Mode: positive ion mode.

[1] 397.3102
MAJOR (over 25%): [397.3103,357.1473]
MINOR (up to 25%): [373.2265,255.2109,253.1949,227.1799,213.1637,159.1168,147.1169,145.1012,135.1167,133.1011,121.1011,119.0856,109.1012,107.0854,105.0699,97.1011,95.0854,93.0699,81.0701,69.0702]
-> Composition C27H41O2+; not identified further. Class: Steroids and steroid derivatives. Estimated probability 0.92. Elutes at 350 s.
Peak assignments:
m/z 397.3103 C27H41O2+ (precursor)
m/z 255.2109 C19H27+
m/z 253.1949 C19H25+
m/z 227.1799 C17H23+
m/z 213.1637 C16H21+
m/z 159.1168 C12H15+
m/z 147.1169 C11H15+
m/z 145.1012 C11H13+
m/z 135.1167 C10H15+
m/z 119.0856 C9H11+
m/z 109.1012 C8H13+
m/z 107.0854 C8H11+
m/z 105.0699 C8H9+
m/z 97.1011 C7H13+
m/z 95.0854 C7H11+
m/z 93.0699 C7H9+
m/z 81.0701 C6H9+
m/z 69.0702 C5H9+

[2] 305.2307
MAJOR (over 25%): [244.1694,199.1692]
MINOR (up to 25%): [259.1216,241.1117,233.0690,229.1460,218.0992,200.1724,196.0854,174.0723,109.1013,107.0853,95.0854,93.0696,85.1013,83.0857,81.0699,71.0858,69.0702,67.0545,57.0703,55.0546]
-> Ion formula probably C16H33O5+. This scan alone may not settle the call. Elutes at 355 s.

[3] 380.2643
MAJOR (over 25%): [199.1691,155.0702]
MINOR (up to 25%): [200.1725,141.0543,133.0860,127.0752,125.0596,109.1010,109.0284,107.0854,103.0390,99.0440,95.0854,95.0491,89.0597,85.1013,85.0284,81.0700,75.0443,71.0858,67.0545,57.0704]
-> Ion formula probably C18H38NO7+. Estimated probability 0.55. Elutes at 357 s.
Candidates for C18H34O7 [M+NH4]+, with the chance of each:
2-[2-[2-(2-decanoyloxyethoxy)ethoxy]ethoxy]acetic acid, CCCCCCCCCC(=O)OCCOCCOCCOCC(=O)O 0.19
other 0.81
Peak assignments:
m/z 199.1691 C12H23O2+
m/z 155.0702 C8H11O3+
m/z 141.0543 C7H9O3+
m/z 125.0596 C7H9O2+
m/z 99.0440 C5H7O2+
m/z 95.0854 C7H11+
m/z 95.0491 C6H7O+
m/z 89.0597 C4H9O2+
m/z 85.0284 C4H5O2+
m/z 81.0700 C6H9+
m/z 57.0704 C4H9+

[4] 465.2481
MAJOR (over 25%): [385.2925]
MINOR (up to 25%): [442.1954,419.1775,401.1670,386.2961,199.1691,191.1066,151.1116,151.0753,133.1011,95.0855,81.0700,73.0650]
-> [M+Na]+ of C20H42O8S; a weak lead is CCCCCCCCCCCCOCCOCCOCCOCCOS(=O)(=O)O or something close to it. Estimated probability 0.62. Elutes at 360 s.
Candidates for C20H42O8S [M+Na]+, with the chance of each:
CCCCCCCCCCCCOCCOCCOCCOCCOS(=O)(=O)O 0.62
other 0.38
Peak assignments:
m/z 385.2925 C20H42NaO5+ (loss of SO3)
m/z 191.1066 C12H15O2+
m/z 151.0753 C9H11O2+
m/z 73.0650 C4H9O+

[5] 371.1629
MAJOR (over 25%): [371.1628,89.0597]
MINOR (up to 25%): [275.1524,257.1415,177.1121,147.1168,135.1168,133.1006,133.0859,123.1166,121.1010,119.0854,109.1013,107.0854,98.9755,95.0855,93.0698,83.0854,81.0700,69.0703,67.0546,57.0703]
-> Small ions: 147.1168 C11H15+, 135.1168 C10H15+, 123.1166 C9H15+, 119.0854 C9H11+, 109.1013 C8H13+, 107.0854 C8H11+, 95.0855 C7H11+, 93.0698 C7H9+, 89.0597 C4H9O2+, 83.0854 C6H11+, 81.0700 C6H9+, 69.0703 C5H9+, 67.0546 C5H7+, 57.0703 C4H9+. Often a marker: 89.0597 (polyethylene glycol unit); isomers are possible. Candidate ion formulas, none certain: C17H27N2O5S+ 0.24. Elutes at 361 s.

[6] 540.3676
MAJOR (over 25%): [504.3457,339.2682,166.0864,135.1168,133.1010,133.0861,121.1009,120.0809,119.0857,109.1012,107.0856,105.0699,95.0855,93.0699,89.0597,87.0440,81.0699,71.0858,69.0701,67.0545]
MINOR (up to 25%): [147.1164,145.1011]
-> Ion formula probably C33H50NO5+. This spectrum alone may not be enough to confirm it. Estimated probability 0.61. Elutes at 362 s.
Candidates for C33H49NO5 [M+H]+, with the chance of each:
Phe-DCA, CC(CCC(=O)NC(Cc1ccccc1)C(=O)O)C1CCC2C3CCC4CC(O)CCC4(C)C3CC(O)C12C 0.20
Phenylalanine conjugated chenodeoxycholic acid, CC(CCC(=O)NC(Cc1ccccc1)C(=O)O)C1CCC2C3C(O)CC4CC(O)CCC4(C)C3CCC12C 0.05
other 0.75
Peak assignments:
m/z 504.3457 C33H46NO3+ (loss of 2 H2O)
m/z 339.2682 C24H35O+
m/z 166.0864 C9H12NO2+
m/z 147.1164 C11H15+
m/z 145.1011 C11H13+
m/z 135.1168 C10H15+
m/z 120.0809 C8H10N+
m/z 119.0857 C9H11+
m/z 109.1012 C8H13+
m/z 107.0856 C8H11+
m/z 105.0699 C8H9+
m/z 95.0855 C7H11+
m/z 93.0699 C7H9+
m/z 87.0440 C4H7O2+
m/z 81.0699 C6H9+
m/z 71.0858 C5H11+
m/z 69.0701 C5H9+
m/z 67.0545 C5H7+

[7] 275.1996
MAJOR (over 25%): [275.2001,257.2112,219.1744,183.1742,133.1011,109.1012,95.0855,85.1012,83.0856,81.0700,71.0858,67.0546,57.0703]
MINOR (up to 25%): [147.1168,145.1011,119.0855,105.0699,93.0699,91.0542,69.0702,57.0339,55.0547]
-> Ion formula probably C18H27O2+. Estimated probability 0.80. Elutes at 366 s.
Peak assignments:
m/z 275.2001 C18H27O2+ (precursor)
m/z 219.1744 C15H23O+ (loss of C3H4O)
m/z 183.1742 C12H23O+ (loss of C6H4O)
m/z 147.1168 C11H15+
m/z 145.1011 C11H13+
m/z 119.0855 C9H11+
m/z 109.1012 C8H13+
m/z 105.0699 C8H9+
m/z 95.0855 C7H11+
m/z 93.0699 C7H9+
m/z 91.0542 C7H7+
m/z 85.1012 C6H13+
m/z 83.0856 C6H11+
m/z 81.0700 C6H9+
m/z 71.0858 C5H11+
m/z 69.0702 C5H9+
m/z 67.0546 C5H7+
m/z 57.0703 C4H9+
m/z 57.0339 C3H5O+
m/z 55.0547 C4H7+

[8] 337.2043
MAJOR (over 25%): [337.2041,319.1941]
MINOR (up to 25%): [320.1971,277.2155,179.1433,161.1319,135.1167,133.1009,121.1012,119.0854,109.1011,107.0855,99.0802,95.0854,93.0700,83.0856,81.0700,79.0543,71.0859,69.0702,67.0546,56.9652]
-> Neutral losses: H2O to 319.1941. Small ions: 161.1319 C12H17+, 135.1167 C10H15+, 119.0854 C9H11+, 109.1011 C8H13+, 107.0855 C8H11+, 95.0854 C7H11+, 93.0700 C7H9+, 83.0856 C6H11+, 81.0700 C6H9+, 79.0543 C6H7+, 71.0859 C5H11+, 69.0702 C5H9+, 67.0546 C5H7+. Candidate ion formulas, none certain: C17H29N4OS+ 0.41. Elutes at 385 s.

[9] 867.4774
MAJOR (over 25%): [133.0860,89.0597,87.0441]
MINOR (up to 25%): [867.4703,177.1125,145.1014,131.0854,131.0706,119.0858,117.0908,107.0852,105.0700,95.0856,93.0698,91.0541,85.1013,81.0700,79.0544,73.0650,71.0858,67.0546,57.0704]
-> Small ions: 145.1014 C11H13+, 131.0854 C10H11+, 131.0706 C6H11O3+, 119.0858 C9H11+, 107.0852 C8H11+, 105.0700 C8H9+, 95.0856 C7H11+, 93.0698 C7H9+, 91.0541 C7H7+, 89.0597 C4H9O2+, 87.0441 C4H7O2+, 85.1013 C6H13+, 81.0700 C6H9+, 79.0544 C6H7+, 73.0650 C4H9O+, 71.0858 C5H11+, 67.0546 C5H7+, 57.0704 C4H9+. Often a marker: 89.0597 (polyethylene glycol unit); isomers are possible. Elutes at 414 s.

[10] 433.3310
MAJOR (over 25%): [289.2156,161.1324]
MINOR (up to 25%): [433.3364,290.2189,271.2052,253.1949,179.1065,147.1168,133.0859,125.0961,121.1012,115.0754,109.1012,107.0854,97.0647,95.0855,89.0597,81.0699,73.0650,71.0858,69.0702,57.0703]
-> [M+H]+ of C27H44O4; a weak lead is Gitogenin, CC1CCC2(OC1)OC1CC3C4CCC5CC(O)C(O)CC5(C)C4CCC3(C)C1C2C or something close to it. Estimated probability 0.50. Elutes at 416 s.
Candidates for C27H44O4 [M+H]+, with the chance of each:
Gitogenin, CC1CCC2(OC1)OC1CC3C4CCC5CC(O)C(O)CC5(C)C4CCC3(C)C1C2C 0.19
CC1CCC2(OC1)OC1CC3C4CCC5C(O)C(O)CCC5(C)C4CCC3(C)C1C2C 0.09
5beta-spirostan-1beta,3alpha-diol, CC1CCC2(OC1)OC1CC3C4CCC5CC(O)CC(O)C5(C)C4CCC3(C)C1C2C 0.05
Chlorogenin, CC1CCC2(OC1)OC1CC3C4CC(O)C5CC(O)CCC5(C)C4CCC3(C)C1C2C 0.04
CC1CCC2(OC1)OC1CC3C4CCC5CCCCC5(C)C4C(O)C(O)C3(C)C1C2C 0.03
other 0.60
Peak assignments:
m/z 289.2156 C19H29O2+
m/z 271.2052 C19H27O+
m/z 161.1324 C12H17+
m/z 147.1168 C11H15+
m/z 125.0961 C8H13O+
m/z 115.0754 C6H11O2+
m/z 107.0854 C8H11+
m/z 97.0647 C6H9O+
m/z 95.0855 C7H11+
m/z 81.0699 C6H9+
m/z 69.0702 C5H9+

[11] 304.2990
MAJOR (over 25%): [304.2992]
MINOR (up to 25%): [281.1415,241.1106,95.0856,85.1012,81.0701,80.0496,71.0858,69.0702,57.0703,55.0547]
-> Ion formula probably C21H38N+. Class: Pyridines and derivatives. This scan alone may not settle the call. Estimated probability 0.89. Elutes at 438 s.
Peak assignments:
m/z 304.2992 C21H38N+ (precursor)
m/z 85.1012 C6H13+
m/z 80.0496 C5H6N+
m/z 71.0858 C5H11+
m/z 57.0703 C4H9+

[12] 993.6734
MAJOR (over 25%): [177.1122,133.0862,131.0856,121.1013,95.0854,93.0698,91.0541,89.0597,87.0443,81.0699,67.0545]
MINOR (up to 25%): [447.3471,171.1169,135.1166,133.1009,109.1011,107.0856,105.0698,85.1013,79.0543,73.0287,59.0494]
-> Ion formula probably C50H98NaO17+. Another ion of the same compound would help confirm this. Estimated probability 0.61. Elutes at 530 s.
Peak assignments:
m/z 177.1122 C8H17O4+
m/z 171.1169 C13H15+
m/z 135.1166 C10H15+
m/z 131.0856 C10H11+
m/z 109.1011 C8H13+
m/z 107.0856 C8H11+
m/z 105.0698 C8H9+
m/z 95.0854 C7H11+
m/z 93.0698 C7H9+
m/z 91.0541 C7H7+
m/z 89.0597 C4H9O2+
m/z 87.0443 C4H7O2+
m/z 85.1013 C6H13+
m/z 81.0699 C6H9+
m/z 79.0543 C6H7+
m/z 73.0287 C3H5O2+
m/z 67.0545 C5H7+
m/z 59.0494 C3H7O+

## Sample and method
Sample origin: Homo sapiens
MS platform: Q Exactive
Study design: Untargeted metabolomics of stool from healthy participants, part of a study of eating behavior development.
Method: C18 RP-UHPLC, Q Exactive, positive mode
Material: stool
Extract: ethanol-water (9:1)
Clinical group: healthy
Study: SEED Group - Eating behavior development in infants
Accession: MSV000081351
